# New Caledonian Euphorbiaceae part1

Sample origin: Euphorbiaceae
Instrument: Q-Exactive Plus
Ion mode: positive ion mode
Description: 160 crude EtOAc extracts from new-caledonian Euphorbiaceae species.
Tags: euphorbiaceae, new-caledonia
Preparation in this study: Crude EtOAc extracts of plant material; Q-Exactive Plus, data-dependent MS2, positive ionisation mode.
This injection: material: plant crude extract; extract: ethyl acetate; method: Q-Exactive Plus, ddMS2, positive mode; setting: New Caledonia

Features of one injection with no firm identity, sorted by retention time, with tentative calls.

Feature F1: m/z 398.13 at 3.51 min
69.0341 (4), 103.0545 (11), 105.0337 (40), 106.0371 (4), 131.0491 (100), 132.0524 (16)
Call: Tentative composition C22H21O7+. What was isolated is the M+1 isotope of that ion.

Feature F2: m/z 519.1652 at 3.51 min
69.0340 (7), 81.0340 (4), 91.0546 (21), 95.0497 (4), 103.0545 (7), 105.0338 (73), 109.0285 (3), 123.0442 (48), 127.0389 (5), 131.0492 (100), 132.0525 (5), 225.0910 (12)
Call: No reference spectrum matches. No formula scored well. By mass alone: 123.0442 C7H7O2+, 103.0545 C8H7+, 91.0546 C7H7+, 69.0340 C4H5O+.

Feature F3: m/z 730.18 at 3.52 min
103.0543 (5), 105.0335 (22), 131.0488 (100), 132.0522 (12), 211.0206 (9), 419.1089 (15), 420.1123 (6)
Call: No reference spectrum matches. No formula scored well. By mass alone: 131.0488 C9H7O+, 103.0543 C8H7+.
